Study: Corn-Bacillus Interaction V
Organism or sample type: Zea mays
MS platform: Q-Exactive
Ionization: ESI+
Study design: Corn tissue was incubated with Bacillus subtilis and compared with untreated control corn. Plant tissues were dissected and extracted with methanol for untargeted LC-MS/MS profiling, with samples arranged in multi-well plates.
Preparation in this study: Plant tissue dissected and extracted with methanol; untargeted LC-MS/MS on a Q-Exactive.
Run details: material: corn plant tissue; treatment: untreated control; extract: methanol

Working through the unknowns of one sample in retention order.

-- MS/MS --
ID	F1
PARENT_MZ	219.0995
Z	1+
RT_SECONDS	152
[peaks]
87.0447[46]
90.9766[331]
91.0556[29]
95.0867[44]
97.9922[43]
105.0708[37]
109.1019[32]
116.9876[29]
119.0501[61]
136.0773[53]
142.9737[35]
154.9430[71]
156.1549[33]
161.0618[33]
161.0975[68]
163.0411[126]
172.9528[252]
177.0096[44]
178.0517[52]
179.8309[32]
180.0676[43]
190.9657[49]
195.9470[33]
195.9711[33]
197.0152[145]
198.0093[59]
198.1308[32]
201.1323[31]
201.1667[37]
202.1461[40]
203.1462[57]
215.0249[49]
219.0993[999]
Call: Tentative composition C11H16NaO3+.

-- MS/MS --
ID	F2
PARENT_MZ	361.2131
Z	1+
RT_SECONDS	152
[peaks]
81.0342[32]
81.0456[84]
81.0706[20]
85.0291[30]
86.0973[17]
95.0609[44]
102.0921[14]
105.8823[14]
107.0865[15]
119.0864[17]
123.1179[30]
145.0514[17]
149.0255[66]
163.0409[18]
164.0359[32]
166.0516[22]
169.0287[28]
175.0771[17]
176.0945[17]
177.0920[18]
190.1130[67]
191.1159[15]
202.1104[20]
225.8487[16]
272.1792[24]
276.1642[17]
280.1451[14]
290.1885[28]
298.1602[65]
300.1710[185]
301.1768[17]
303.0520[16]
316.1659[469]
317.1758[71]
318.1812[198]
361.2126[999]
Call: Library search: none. Formula candidates: C20H29N2O4+ (79% of fragment height). Small ions: 95.0609 C5H7N2+, 85.0291 C4H5O2+, 81.0456 C4H5N2+, 81.0342 C5H5O+.

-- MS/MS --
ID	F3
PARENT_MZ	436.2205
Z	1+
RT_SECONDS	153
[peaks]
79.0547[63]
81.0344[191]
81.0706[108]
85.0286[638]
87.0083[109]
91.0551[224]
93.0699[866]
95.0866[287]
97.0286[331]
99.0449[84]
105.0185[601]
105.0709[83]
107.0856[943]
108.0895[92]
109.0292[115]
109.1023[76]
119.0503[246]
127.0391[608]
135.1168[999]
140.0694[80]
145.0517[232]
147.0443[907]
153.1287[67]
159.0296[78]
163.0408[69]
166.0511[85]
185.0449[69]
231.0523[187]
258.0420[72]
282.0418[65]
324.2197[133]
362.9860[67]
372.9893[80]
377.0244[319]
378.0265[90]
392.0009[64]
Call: Tentative composition C19H34NO10+. A better scan would help confirm this.

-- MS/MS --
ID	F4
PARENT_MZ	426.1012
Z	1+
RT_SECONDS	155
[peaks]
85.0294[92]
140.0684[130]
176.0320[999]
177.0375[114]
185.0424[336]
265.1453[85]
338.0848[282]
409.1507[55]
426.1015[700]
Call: Ion C16H21NNaO11+, likely [M+Na]+ of C16H21NO11; structure open.

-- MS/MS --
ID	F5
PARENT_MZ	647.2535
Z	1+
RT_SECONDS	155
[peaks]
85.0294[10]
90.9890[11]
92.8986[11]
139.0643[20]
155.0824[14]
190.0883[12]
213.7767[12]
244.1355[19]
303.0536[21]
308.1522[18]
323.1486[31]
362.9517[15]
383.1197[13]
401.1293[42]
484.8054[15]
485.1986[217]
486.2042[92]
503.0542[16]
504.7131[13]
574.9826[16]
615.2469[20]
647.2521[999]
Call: Tentative composition C27H44NaO16+. A better scan would help confirm this.

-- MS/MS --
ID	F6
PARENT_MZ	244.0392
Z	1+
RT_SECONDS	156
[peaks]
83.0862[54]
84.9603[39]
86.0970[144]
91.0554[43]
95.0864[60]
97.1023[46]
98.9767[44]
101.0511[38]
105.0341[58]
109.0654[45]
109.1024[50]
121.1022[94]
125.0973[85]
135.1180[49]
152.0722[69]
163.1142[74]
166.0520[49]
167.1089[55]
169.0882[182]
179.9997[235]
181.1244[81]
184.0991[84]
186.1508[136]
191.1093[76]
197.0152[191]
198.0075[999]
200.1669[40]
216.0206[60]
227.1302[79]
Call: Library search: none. No formula scored well. Small ions: 95.0864 C7H11+.

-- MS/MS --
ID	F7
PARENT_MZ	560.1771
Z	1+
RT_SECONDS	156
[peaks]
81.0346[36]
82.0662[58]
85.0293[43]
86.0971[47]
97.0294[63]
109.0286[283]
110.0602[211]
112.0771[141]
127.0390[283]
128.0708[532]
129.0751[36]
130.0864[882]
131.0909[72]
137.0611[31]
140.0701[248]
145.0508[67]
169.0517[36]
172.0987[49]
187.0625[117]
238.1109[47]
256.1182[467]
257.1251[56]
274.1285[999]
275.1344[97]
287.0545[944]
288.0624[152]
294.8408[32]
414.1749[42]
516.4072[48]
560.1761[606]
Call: Ion C27H30NO12+, likely [M+H]+ of C27H29NO12; structure open.

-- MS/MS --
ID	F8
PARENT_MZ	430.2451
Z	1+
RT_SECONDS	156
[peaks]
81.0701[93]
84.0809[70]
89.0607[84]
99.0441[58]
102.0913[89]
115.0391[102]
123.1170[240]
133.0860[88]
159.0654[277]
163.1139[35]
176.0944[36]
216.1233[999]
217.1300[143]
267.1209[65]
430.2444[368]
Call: [M+H]+ of C21H35NO8, probably COC(=O)CCC(=O)OCCN1C(C)(C)CC(OC(=O)CCC(=O)OC)CC1(C)C. Likely class: Carboxylic acids and derivatives.
Ranked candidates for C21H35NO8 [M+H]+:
COC(=O)CCC(=O)OCCN1C(C)(C)CC(OC(=O)CCC(=O)OC)CC1(C)C: 0.77
none of these: 0.23

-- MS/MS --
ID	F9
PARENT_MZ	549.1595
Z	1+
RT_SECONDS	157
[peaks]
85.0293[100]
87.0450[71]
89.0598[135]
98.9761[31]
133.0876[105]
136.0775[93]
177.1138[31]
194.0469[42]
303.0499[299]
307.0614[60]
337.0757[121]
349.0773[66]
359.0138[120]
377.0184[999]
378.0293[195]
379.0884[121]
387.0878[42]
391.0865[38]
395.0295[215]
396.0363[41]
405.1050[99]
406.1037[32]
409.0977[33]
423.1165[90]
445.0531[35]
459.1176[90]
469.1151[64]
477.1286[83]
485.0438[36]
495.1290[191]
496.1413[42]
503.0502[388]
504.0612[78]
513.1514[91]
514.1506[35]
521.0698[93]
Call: Ion C26H29O13+, likely [M+H]+ of C26H28O13; structure open. Some main peaks are unassigned, so the spectrum may be mixed.

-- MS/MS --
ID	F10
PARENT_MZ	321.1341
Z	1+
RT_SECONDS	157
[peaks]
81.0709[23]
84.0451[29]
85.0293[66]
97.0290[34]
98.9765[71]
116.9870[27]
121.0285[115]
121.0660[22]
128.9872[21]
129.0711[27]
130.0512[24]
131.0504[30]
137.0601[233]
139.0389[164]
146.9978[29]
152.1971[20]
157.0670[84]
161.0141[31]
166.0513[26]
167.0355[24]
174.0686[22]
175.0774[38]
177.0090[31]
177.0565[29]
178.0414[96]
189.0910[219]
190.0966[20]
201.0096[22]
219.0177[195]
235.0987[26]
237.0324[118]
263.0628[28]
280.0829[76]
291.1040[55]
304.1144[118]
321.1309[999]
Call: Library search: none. No formula scored well. Precursor loses C5H8O4 to 189.0910, C6H10O4 to 175.0774. Small ions: 97.0290 C5H5O2+, 85.0293 C4H5O2+, 84.0451 C4H6NO+.

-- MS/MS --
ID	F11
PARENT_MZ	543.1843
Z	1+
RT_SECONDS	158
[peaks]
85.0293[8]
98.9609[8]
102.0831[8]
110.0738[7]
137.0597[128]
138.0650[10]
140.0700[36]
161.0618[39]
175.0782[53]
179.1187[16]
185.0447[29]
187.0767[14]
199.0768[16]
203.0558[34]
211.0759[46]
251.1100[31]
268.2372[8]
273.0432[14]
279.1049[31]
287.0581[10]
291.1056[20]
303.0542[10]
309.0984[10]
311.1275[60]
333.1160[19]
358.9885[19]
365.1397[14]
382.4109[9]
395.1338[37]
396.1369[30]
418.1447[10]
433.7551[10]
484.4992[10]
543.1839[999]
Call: Ion C26H32NaO11+, likely [M+Na]+ of C26H32O11; structure open. A better scan would help confirm this.

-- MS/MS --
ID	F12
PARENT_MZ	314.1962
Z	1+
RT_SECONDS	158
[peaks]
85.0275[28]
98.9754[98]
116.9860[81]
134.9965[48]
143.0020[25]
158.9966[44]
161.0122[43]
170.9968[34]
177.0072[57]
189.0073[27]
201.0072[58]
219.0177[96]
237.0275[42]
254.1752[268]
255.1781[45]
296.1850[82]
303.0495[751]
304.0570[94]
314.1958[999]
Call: Tentative composition C16H28NO5+. A better scan would help confirm this.

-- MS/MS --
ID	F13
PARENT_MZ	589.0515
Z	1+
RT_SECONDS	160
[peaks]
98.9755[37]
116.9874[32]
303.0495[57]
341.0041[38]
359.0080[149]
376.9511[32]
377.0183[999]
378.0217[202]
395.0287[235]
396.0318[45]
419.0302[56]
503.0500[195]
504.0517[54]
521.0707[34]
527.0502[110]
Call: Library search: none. Formula candidates: C22H23O15P2+ (97% of fragment height). Precursor loses C3H2O3 to 503.0500.

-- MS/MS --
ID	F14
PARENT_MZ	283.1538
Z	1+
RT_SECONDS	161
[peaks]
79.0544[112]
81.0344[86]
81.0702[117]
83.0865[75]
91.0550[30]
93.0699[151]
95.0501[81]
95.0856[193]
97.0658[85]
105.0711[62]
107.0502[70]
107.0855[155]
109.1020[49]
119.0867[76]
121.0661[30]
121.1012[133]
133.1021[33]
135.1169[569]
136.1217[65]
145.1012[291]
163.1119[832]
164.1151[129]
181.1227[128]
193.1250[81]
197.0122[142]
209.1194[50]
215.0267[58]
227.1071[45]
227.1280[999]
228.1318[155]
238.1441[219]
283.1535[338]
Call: Ion C15H23O5+, likely [M+H]+ of C15H22O5; structure open.

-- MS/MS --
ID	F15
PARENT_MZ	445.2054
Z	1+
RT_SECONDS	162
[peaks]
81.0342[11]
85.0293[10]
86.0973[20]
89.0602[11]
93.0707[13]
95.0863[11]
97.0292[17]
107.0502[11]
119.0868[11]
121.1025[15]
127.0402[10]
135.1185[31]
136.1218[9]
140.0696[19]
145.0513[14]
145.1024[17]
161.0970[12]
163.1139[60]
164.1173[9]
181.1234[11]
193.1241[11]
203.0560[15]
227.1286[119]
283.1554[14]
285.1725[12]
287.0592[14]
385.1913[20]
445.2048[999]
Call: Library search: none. No formula scored well. Small ions: 97.0292 C5H5O2+, 95.0863 C7H11+, 93.0707 C7H9+, 89.0602 C4H9O2+, 86.0973 C5H12N+. Possible markers: 86.0973 (leucine or isoleucine immonium).
